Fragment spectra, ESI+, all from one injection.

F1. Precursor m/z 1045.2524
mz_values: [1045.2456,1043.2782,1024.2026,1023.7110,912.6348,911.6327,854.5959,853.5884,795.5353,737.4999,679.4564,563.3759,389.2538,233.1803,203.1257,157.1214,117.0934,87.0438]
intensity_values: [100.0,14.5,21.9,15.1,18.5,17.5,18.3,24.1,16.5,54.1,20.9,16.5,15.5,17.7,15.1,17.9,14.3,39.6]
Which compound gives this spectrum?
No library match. No formula scored well. By mass alone: 87.0438 C4H7O2+. RT = 10.5 min

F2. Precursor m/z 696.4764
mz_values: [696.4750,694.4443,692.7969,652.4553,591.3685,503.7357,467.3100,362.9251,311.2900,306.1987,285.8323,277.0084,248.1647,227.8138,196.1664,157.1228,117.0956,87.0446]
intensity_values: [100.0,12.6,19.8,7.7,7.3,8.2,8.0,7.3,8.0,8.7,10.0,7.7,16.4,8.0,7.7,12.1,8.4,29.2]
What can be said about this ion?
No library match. No formula scored well. By mass alone: 157.1228 C9H17O2+, 87.0446 C4H7O2+. RT = 10.4 min

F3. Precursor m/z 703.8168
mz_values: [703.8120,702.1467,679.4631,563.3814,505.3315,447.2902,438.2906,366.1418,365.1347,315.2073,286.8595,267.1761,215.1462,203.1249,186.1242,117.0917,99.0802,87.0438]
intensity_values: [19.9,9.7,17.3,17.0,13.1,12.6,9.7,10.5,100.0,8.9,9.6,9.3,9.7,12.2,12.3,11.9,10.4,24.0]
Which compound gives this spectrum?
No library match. No formula scored well. By mass alone: 117.0917 C6H13O2+, 87.0438 C4H7O2+. RT = 10.4 min

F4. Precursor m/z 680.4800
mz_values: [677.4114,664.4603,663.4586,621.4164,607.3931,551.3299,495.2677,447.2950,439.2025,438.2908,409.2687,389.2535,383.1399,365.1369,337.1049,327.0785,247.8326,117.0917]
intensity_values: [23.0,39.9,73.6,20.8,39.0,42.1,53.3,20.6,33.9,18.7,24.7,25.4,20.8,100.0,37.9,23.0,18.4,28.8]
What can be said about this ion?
Ion formula probably C42H67NO4P+. RT = 10.3 min

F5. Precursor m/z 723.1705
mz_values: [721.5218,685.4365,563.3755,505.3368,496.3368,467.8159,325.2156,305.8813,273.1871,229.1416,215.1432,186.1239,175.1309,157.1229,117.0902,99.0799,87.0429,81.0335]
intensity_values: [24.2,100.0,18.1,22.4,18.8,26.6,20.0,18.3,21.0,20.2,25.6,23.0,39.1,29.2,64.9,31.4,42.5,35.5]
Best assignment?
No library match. No formula scored well. By mass alone: 157.1229 C9H17O2+, 81.0335 C5H5O+. RT = 10.8 min

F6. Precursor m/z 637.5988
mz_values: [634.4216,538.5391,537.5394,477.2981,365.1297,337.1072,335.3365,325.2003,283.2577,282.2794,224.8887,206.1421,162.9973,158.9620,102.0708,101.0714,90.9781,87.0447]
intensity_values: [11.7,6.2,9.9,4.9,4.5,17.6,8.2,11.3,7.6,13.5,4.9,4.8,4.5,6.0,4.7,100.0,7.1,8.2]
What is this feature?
Reads as inorganic or metal-containing ion. A better scan would help confirm this. Estimated probability 0.78. RT = 10.5 min

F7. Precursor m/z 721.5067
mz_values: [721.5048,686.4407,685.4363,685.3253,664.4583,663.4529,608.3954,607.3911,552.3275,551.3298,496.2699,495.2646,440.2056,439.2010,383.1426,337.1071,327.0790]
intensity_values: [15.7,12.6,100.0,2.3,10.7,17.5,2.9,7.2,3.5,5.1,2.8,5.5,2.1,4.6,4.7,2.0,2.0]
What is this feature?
Ion formula probably C44H70N2O4P+. Another ion of the same compound would help confirm this. Some main peaks are unassigned, so the spectrum may be mixed. RT = 10.3 min

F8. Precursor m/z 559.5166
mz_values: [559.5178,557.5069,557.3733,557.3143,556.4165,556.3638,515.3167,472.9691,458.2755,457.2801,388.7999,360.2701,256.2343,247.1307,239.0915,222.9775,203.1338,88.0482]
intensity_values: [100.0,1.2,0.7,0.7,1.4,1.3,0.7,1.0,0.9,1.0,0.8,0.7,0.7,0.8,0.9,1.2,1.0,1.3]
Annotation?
Composition C34H68N2NaO2+; not identified further. Another ion of the same compound would help confirm this. RT = 10.4 min

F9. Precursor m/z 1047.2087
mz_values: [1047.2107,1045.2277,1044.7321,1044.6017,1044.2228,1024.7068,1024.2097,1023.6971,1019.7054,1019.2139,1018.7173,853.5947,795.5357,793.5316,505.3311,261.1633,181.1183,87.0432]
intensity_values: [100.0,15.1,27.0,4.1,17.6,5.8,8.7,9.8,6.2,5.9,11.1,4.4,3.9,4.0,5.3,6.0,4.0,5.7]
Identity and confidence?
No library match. No formula scored well. Losses from the precursor: CO to 1019.2139. By mass alone: 87.0432 C4H7O2+. RT = 10.4 min

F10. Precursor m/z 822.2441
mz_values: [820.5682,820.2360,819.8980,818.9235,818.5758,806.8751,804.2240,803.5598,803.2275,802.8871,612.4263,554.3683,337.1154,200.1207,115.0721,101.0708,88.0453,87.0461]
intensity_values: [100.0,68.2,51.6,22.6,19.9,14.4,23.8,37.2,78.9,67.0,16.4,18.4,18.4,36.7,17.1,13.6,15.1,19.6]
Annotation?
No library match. No formula scored well. By mass alone: 101.0708 C4H9N2O+. RT = 10.7 min

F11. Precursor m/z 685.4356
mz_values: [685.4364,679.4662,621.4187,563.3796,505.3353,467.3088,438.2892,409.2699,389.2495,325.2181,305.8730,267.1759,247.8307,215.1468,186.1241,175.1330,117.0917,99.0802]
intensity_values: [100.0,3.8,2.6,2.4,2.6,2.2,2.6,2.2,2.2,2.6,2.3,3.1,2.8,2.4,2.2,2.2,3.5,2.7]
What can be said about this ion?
Ion formula probably C42H63NaO4P+. Another ion of the same compound would help confirm this. RT = 10.3 min

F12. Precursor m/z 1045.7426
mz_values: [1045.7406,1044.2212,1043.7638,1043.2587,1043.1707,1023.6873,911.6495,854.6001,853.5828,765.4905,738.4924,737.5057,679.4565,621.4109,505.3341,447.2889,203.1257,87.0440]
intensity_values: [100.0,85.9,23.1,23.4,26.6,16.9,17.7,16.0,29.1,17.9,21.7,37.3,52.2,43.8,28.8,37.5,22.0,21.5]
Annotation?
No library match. No formula scored well. By mass alone: 87.0440 C4H7O2+. RT = 10.5 min

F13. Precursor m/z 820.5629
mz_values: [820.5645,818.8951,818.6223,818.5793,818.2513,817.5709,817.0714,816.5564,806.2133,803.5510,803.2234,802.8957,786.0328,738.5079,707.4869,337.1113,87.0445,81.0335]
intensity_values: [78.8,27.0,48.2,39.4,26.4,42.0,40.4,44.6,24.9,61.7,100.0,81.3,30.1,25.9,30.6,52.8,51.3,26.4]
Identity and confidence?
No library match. No formula scored well. By mass alone: 87.0445 C4H7O2+, 81.0335 C5H5O+. RT = 10.7 min

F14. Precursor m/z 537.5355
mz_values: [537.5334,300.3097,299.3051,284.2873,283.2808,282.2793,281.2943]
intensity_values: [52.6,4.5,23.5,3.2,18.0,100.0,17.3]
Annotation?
[M+H]+ of C34H68N2O2; a weak lead is N-[2-(hexadecanoylamino)ethyl]hexadecanamide, CCCCCCCCCCCCCCCC(=O)NCCNC(=O)CCCCCCCCCCCCCCC or something close to it. Likely class: Fatty Acyls. Estimated probability 0.68. RT = 10.4 min.
Candidates for C34H68N2O2 [M+H]+, with the chance of each: N-[2-(hexadecanoylamino)ethyl]hexadecanamide, CCCCCCCCCCCCCCCC(=O)NCCNC(=O)CCCCCCCCCCCCCCC, p=68% | other, p=32%
Annotated peaks: 537.5334 C34H69N2O2+ precursor | 299.3051 C18H39N2O+ | 282.2793 C18H36NO+ | 281.2943 C18H37N2+

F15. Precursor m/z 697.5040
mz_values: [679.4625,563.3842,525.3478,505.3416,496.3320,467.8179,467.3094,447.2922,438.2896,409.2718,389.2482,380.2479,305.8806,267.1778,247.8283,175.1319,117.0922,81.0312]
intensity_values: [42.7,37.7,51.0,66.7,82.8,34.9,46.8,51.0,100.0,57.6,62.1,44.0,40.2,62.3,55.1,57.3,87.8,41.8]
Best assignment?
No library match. No formula scored well. RT = 10.6 min

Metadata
Organism: Homo sapiens
Acquired on: maXis
Preparation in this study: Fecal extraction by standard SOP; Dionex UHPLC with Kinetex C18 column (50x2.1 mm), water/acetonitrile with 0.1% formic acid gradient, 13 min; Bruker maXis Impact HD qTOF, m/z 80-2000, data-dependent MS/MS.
Material: feces
Dataset: Danone fermentation study
